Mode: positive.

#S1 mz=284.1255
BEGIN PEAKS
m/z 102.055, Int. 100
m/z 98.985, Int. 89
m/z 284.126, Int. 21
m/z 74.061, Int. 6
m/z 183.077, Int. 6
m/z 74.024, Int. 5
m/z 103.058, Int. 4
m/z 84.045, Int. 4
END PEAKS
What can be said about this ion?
Ion C10H23NO6P+, likely [M+H]+ of C10H22NO6P; structure open. Estimated probability 0.76. Observed at 237 s.
Fragment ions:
  284.126: precursor
  183.077: C6H16O4P+
  102.055: C4H8NO2+
  98.985: H4O4P+
  74.061: C3H8NO+
  74.024: C2H4NO2+
Candidates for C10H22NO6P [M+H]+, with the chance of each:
  CCCCCCOP(=O)(O)OCCC(N)C(=O)O (in silico) (15%)
  not listed (85%)

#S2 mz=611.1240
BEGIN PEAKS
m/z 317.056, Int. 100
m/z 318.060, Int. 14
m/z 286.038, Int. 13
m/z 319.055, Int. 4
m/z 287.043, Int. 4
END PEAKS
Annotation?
Ranked ion formulas (unconfirmed): C20H28N4O16P+ (100% of fragment height). Observed at 269 s.

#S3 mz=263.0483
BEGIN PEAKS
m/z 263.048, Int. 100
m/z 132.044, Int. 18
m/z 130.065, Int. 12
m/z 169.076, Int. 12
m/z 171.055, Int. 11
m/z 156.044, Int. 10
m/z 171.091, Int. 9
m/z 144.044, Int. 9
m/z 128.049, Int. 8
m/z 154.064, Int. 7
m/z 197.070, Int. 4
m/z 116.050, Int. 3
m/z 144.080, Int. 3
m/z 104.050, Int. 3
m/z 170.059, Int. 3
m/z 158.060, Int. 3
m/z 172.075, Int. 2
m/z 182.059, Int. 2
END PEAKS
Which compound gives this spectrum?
Ion C12H11N2O3S+, likely [M+H]+ of C12H10N2O3S; structure open. Estimated probability 0.86. Observed at 274 s.
Fragment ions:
  263.048: precursor
  197.070: C12H9N2O+ (H2O2S lost)
  182.059: C12H8NO+ (H3NO2S lost)
  172.075: C11H10NO+ (CHNO2S lost)
  171.091: C11H11N2+ (CO3S lost)
  171.055: C10H7N2O+ (C2H4O2S lost)
  170.059: C11H8NO+ (CH3NO2S lost)
  169.076: C11H9N2+ (CH2O3S lost)
  158.060: C10H8NO+
  156.044: C10H6NO+
  154.064: C11H8N+
  144.080: C10H10N+
  144.044: C9H6NO+
  132.044: C8H6NO+
  130.065: C9H8N+
  128.049: C9H6N+
  116.050: C8H6N+
  104.050: C7H6N+

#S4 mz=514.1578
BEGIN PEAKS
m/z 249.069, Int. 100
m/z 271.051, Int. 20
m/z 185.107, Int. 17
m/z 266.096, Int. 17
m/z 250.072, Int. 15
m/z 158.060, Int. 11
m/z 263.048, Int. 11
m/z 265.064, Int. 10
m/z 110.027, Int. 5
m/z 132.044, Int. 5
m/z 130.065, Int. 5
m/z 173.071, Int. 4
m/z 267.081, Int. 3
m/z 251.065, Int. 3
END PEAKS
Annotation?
Ion C24H28N5O4S2+, likely [2M+NH4]+ of C12H12N2O2S; structure open. Another ion of the same compound would help confirm this. Estimated probability 0.75. Observed at 306 s.
Fragment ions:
  185.107: C12H13N2+
  173.071: C10H9N2O+
  158.060: C10H8NO+
  132.044: C8H6NO+
  130.065: C9H8N+
  110.027: C2H8NO2S+

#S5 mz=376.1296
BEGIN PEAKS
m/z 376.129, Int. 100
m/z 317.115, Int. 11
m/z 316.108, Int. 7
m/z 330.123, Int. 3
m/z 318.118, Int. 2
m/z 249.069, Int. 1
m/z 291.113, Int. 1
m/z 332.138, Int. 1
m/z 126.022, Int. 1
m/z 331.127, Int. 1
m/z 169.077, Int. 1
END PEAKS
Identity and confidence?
Best ion formula, uncertain: C21H18N3O4+. Estimated probability 0.57. Observed at 307 s.
Fragment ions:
  376.129: precursor
  332.138: C20H18N3O2+ (CO2 lost)
  330.123: C20H16N3O2+ (CH2O2 lost)
  316.108: C19H14N3O2+ (C2H4O2 lost)
  291.113: C18H15N2O2+ (C3H3NO2 lost)
  169.077: C11H9N2+
Candidates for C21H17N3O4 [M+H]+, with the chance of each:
  Cc1c(-c2ccc(O)cc2)nc(N)c(C#N)c1-c1ccccc1OCC(=O)O (11%)
  not listed (89%)

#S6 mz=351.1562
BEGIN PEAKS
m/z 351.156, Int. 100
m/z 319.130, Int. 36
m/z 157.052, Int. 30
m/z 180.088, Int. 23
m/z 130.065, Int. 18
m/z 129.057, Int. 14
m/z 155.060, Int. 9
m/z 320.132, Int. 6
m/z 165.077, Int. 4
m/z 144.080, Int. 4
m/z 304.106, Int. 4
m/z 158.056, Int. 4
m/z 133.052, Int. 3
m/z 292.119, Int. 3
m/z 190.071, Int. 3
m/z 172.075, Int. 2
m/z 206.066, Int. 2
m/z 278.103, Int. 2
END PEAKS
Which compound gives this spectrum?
Neutral losses: CH4O to 319.130. Low-mass fragments fit 144.080 C10H10N+, 130.065 C9H8N+. Possible markers: 130.065 (indole methylene). Observed at 308 s.

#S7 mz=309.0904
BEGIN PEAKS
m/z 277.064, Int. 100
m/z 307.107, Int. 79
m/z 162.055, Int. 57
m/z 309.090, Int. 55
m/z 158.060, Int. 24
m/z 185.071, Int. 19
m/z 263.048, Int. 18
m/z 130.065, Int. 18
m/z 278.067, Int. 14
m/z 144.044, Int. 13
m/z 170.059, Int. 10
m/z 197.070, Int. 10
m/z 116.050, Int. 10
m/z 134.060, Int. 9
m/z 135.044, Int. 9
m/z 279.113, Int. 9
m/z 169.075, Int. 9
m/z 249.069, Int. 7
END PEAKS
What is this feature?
Likely calcium adduct ion: CaC13H19NO5+. Estimated probability 0.54. Observed at 309 s.

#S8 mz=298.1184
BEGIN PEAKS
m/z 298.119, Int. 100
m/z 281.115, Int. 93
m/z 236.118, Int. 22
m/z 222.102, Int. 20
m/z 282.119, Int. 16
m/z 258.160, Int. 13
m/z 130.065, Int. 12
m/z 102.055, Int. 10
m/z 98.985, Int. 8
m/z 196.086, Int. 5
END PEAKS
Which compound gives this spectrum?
Ranked ion formulas (unconfirmed): C16H16N3O3+ (73% of fragment height); C14H21NO4P+ (80% of fragment height). If right, neutral C16H15N3O3, [M+H]+. Assuming C16H16N3O3+: main product ions: 236.118 C15H14N3+, 222.102 C14H12N3+, 196.086 C12H10N3+, 130.065 C9H8N+, 102.055 C4H8NO2+. Observed at 309 s.

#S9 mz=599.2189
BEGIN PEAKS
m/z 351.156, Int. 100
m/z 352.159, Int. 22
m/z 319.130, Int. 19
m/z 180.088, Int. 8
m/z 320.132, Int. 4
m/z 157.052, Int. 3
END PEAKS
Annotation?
Ranked ion formulas (unconfirmed): C25H35N4O13+ (100% of fragment height). Observed at 323 s.

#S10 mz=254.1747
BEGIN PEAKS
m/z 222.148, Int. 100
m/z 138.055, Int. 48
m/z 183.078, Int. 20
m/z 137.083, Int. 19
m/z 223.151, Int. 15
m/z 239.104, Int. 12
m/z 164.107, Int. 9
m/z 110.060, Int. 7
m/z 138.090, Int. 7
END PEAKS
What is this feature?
Ion C14H24NO3+, likely [M+H]+ of C14H23NO3; structure open. Estimated probability 0.71. Observed at 328 s.
Fragment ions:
  222.148: C13H20NO2+ (CH4O lost)
  164.107: C10H14NO+ (C4H10O2 lost)
  138.090: C8H12NO+
  138.055: C7H8NO2+
  110.060: C6H8NO+

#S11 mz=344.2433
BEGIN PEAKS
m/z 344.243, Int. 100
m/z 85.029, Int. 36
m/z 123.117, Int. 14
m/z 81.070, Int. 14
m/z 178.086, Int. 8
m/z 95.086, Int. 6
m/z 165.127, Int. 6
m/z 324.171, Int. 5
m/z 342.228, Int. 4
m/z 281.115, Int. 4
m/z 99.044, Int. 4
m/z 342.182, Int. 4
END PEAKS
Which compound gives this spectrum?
Tentatively the lipid CAR 11:1;O (C18H33NO5, [M+H]+). Estimated probability 0.51. Observed at 332 s.
Fragment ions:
  344.243: precursor
  178.086: C10H12NO2+
  165.127: C11H17O+
  99.044: C5H7O2+
  95.086: C7H11+
  85.029: C4H5O2+
  81.070: C6H9+

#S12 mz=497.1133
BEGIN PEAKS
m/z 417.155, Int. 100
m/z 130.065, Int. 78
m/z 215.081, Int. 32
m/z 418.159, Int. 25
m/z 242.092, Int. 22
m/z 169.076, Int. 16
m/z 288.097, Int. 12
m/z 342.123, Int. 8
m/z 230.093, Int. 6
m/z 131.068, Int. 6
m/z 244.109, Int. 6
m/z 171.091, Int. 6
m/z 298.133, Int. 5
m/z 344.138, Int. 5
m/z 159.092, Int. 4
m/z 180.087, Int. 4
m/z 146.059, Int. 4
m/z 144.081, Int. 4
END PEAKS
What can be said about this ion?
Neutral losses: SO3 to 417.155. Low-mass fragments fit 130.065 C9H8N+. Possible markers: 130.065 (indole methylene). Observed at 339 s.

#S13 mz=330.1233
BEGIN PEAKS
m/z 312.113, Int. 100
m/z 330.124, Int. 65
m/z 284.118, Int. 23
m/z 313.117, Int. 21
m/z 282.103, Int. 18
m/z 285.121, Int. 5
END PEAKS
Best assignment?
Ranked ion formulas (unconfirmed): C20H16N3O2+ (73% of fragment height). If right, neutral C20H15N3O2, [M+H]+. Assuming C20H16N3O2+: assigned ions: 312.113 C20H14N3O+, 284.118 C19H14N3+, 282.103 C19H12N3+. Neutral losses: H2O to 312.113, CH2O2 to 284.118. Observed at 358 s.

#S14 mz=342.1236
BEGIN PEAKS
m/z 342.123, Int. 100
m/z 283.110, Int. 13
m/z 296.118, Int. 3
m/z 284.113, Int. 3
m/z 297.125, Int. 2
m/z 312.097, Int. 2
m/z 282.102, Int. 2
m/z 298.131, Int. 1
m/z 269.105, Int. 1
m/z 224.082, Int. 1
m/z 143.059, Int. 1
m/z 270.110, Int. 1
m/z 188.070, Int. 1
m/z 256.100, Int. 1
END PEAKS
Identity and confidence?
Best ion formula, uncertain: C21H16N3O2+. Estimated probability 0.60. Observed at 363 s.
Fragment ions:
  342.123: precursor
  296.118: C20H14N3+ (CH2O2 lost)
  282.102: C19H12N3+ (C2H4O2 lost)
  269.105: C19H13N2+ (C2H3NO2 lost)
  224.082: C13H10N3O+
  188.070: C11H10NO2+
  143.059: C9H7N2+

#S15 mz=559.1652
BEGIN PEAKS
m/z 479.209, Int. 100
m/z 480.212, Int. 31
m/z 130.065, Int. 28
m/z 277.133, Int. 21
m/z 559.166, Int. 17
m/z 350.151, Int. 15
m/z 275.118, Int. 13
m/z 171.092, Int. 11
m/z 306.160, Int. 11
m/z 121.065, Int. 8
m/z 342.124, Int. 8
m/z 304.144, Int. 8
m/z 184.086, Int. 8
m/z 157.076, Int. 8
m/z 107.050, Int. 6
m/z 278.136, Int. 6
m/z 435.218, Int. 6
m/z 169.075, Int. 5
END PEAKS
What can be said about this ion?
Neutral losses: SO3 to 479.209. Low-mass fragments fit 130.065 C9H8N+. Possible markers: 130.065 (indole methylene). Observed at 384 s.

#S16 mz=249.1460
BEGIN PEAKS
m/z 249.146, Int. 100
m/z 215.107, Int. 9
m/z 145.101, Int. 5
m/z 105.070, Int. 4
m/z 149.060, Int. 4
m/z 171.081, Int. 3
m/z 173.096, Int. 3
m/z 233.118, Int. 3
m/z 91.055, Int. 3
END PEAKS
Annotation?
Ion formula C13H22NaO3+; adduct and structure open. Another ion of the same compound would help confirm this. Observed at 385 s.

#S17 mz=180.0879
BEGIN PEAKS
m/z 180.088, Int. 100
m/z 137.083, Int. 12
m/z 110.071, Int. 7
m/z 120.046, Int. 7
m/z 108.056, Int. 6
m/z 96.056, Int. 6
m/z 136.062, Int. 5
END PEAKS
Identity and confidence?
Ion C7H10N5O+, likely [M+H]+ of C7H9N5O; structure open. Estimated probability 0.87. Observed at 392 s.
Fragment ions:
  180.088: precursor
  137.083: C6H9N4+ (HNCO lost)
  136.062: C5H6N5+ (C2H4O lost)
  110.071: C5H8N3+ (C2H2N2O lost)
  108.056: C5H6N3+ (C2H4N2O lost)
  96.056: C4H6N3+ (C3H4N2O lost)
Candidates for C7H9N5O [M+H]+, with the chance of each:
  3, 7-dimethylisoguanine (1), Cn1cnc2c1c(=N)nc(O)n2C (42%)
  Cn1cnc2c1c(O)nc(=N)n2C (6%)
  not listed (52%)

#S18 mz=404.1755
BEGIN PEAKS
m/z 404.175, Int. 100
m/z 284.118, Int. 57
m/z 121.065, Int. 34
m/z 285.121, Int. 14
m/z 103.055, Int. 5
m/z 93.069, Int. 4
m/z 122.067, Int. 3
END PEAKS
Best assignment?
Low-mass fragments fit 103.055 C8H7+, 93.069 C7H9+. Observed at 425 s.

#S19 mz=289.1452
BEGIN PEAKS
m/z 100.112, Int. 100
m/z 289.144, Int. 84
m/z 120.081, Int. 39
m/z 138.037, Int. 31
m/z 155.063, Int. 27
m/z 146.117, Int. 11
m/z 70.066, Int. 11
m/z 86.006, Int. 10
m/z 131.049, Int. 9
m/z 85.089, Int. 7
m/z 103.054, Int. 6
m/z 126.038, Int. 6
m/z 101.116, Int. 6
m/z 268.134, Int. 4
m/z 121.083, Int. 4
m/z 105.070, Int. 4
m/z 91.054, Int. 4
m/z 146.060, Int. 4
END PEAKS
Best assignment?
Low-mass fragments fit 120.081 C8H10N+, 103.054 C8H7+, 70.066 C4H8N+. Possible markers: 120.081 (phenylalanine immonium). Observed at 426 s.

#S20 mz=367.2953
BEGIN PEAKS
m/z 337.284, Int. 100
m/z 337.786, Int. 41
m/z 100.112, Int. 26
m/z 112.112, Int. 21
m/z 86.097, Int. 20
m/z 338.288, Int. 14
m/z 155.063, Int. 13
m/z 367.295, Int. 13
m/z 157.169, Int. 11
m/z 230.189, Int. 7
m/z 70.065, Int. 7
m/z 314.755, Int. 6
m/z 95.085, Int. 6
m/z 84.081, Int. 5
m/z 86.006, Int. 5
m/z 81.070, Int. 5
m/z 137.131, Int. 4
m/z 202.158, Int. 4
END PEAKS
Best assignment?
Neutral losses: CH2O to 337.284. Low-mass fragments fit 157.169 C9H21N2+, 112.112 C7H14N+, 100.112 C6H14N+, 95.085 C7H11+, 86.097 C5H12N+, 84.081 C5H10N+, 70.065 C4H8N+. Possible markers: 86.097 (leucine or isoleucine immonium). Observed at 449 s.

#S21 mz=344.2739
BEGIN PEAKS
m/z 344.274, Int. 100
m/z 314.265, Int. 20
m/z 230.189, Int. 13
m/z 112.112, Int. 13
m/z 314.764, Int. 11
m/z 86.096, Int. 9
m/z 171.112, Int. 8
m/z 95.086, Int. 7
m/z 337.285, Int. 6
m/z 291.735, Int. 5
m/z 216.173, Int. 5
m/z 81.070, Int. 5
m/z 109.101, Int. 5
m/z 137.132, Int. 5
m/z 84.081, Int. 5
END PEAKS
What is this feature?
Neutral losses: CH2O to 314.265. Low-mass fragments fit 112.112 C7H14N+, 109.101 C8H13+, 95.086 C7H11+, 86.096 C5H12N+, 84.081 C5H10N+, 81.070 C6H9+. Possible markers: 86.096 (leucine or isoleucine immonium), 84.081 (lysine or pipecolate immonium). Observed at 452 s.

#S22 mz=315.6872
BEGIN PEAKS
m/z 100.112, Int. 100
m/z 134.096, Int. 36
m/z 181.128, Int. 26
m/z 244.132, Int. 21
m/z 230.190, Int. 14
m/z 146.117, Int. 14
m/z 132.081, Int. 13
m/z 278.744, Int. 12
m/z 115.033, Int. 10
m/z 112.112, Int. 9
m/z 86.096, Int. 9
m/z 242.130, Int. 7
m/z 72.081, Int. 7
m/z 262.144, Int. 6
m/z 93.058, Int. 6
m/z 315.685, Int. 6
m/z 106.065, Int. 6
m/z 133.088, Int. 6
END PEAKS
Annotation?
Low-mass fragments fit 112.112 C7H14N+, 106.065 C7H8N+, 100.112 C6H14N+, 86.096 C5H12N+, 72.081 C4H10N+. Observed at 452 s.

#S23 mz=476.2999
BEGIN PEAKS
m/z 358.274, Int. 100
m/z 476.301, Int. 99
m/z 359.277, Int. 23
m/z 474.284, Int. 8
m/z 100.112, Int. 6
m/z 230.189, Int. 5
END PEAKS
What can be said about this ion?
Ion C27H42NO6+, likely [M+H]+ of C27H41NO6; structure open. Estimated probability 0.73. Observed at 456 s.
Fragment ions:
  476.301: precursor
  358.274: C23H36NO2+
  230.189: C16H24N+
  100.112: C6H14N+

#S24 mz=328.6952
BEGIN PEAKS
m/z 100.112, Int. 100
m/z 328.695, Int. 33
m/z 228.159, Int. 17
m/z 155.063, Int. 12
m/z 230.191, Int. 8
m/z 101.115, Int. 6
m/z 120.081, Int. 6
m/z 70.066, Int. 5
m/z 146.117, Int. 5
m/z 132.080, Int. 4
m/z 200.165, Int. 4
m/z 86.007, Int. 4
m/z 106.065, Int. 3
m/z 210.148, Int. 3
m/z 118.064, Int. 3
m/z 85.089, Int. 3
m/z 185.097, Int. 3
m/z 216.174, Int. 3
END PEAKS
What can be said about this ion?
Low-mass fragments fit 120.081 C8H10N+, 100.112 C6H14N+, 70.066 C4H8N+. Observed at 459 s.

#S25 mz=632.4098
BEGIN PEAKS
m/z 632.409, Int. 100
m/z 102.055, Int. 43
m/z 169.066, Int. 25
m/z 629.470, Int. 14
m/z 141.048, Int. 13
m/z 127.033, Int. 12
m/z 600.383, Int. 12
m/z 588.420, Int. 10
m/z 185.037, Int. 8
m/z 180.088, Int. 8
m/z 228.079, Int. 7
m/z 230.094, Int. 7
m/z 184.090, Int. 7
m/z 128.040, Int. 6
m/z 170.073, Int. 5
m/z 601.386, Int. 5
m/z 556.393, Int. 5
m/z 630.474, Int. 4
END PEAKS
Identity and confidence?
Neutral losses: CH4O to 600.383, CO2 to 588.420. Low-mass fragments fit 102.055 C4H8NO2+. Observed at 459 s.

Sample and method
Sample origin: Tethya (sponge)
Extract: dichloromethane-methanol (1:1)
Setting: Solomon Islands
Method: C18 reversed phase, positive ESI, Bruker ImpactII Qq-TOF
Material: frozen sponge tissue
Project: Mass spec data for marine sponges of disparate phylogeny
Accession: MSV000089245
